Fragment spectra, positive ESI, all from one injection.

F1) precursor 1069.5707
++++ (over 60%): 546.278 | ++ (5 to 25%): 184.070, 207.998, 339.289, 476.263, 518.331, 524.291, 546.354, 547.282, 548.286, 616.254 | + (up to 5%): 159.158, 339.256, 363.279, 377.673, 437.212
Best ion formula, uncertain: C48H92N2NaO18P2+. This ion alone may not settle the call. Some main peaks are unassigned, so the spectrum may be mixed. Observed at 400 s.

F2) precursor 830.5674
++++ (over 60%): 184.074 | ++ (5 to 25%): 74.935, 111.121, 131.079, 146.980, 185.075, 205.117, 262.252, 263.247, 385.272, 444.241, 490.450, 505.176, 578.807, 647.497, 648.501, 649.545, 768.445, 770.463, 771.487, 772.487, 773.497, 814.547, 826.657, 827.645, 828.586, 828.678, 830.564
Best ion formula, uncertain: C48H81NO8P+. Likely class: Glycerophospholipids. (p = 0.89). Observed at 536 s.

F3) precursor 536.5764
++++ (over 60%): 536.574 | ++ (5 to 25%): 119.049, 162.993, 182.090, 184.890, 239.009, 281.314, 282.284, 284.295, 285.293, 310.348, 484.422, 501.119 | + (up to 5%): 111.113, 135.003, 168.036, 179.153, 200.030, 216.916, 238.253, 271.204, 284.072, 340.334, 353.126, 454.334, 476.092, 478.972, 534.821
Best ion formula, uncertain: C36H74NO+. A better scan would help confirm this. Observed at 600 s.

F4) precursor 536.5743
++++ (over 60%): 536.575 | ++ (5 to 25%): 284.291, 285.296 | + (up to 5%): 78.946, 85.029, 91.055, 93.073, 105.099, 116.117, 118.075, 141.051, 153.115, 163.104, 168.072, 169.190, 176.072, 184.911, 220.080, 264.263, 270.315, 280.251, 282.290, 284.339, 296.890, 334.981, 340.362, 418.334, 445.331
Best ion formula, uncertain: C36H74NO+. A better scan would help confirm this. Observed at 604 s.

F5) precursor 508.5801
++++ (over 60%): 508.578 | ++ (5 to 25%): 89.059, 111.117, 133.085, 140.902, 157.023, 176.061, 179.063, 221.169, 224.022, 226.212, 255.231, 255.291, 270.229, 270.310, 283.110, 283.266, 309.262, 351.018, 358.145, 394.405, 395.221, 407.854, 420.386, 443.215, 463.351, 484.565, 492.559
Best ion formula, uncertain: C35H74N+. A better scan would help confirm this. Observed at 611 s.

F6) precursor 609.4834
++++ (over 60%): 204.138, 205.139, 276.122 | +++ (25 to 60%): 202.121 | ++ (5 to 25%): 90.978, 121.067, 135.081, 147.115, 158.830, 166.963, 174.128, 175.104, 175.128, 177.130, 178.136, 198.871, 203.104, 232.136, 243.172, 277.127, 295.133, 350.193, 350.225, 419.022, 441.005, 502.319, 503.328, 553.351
By mass alone: 174.128 C12H16N+. Observed at 624 s.

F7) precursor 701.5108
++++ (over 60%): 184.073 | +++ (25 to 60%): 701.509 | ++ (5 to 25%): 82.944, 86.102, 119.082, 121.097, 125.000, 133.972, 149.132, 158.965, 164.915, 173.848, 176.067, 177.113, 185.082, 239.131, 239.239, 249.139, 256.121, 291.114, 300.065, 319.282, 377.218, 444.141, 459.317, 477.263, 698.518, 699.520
By mass alone: 121.097 C4H13N2O2+. Observed at 644 s.

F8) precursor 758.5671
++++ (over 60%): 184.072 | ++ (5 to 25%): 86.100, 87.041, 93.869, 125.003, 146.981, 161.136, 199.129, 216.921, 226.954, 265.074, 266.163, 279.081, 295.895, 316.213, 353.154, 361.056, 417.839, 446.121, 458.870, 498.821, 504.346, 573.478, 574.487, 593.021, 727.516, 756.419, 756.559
Assigned ions: 504.346 C26H51NO6P+, 316.213 C16H30NO5+, 184.072 C5H15NO4P+. C42H81NO8P+; most likely C42H80NO8P as [M+H]+. No structure assigned. Likely class: Glycerophospholipids. (p = 0.80). Observed at 650 s.

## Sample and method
Organism or sample type: Homo sapiens
Acquired on: maXis
Method: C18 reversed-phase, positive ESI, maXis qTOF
Material: sputum
Dataset: Cross Sectional CF Sputum Samples
Keywords: cystic fibrosis, sputum
